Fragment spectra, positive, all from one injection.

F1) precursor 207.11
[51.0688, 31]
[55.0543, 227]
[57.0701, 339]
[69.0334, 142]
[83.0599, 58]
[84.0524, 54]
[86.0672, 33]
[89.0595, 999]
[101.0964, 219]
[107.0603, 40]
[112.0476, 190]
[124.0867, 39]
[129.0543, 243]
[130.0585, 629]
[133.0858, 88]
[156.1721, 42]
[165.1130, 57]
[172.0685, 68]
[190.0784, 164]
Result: Fragments with one fitting formula: 133.0858 C6H13O3+, 101.0964 C6H13O+, 89.0595 C4H9O2+, 83.0599 C4H7N2+, 69.0334 C4H5O+, 57.0701 C4H9+, 55.0543 C4H7+. Possible markers: 89.0595 (polyethylene glycol unit). Elutes at 11.3 min.

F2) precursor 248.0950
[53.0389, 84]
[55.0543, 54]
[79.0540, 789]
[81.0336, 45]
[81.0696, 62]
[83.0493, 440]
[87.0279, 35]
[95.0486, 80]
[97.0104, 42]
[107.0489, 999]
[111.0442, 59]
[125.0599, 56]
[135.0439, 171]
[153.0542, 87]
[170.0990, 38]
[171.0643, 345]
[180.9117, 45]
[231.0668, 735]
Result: Fragments with one fitting formula: 125.0599 C7H9O2+, 111.0442 C6H7O2+, 83.0493 C5H7O+, 81.0696 C6H9+, 79.0540 C6H7+, 55.0543 C4H7+, 53.0389 C4H5+. Elutes at 11.3 min.

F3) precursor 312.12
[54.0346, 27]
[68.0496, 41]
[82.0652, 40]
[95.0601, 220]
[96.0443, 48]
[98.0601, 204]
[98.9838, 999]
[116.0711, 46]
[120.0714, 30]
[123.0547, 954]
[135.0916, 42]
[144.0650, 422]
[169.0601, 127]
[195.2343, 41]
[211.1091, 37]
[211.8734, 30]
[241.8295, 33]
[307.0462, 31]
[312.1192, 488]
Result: Fragments with one fitting formula: 98.0601 C5H8NO+, 95.0601 C5H7N2+. Elutes at 11.3 min.

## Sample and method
Organism or sample type: Homo sapiens
Acquired on: Q Exactive
Preparation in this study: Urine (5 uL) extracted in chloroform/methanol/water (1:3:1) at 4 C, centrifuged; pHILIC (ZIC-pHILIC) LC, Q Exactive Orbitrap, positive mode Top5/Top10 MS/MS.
Clinical group: resistant hypertension patients
Extract: chloroform/methanol/water (1:3:1)
Method: pHILIC, Q Exactive, positive mode MS/MS
Smoking: NonSmoker
Material: urine
Title: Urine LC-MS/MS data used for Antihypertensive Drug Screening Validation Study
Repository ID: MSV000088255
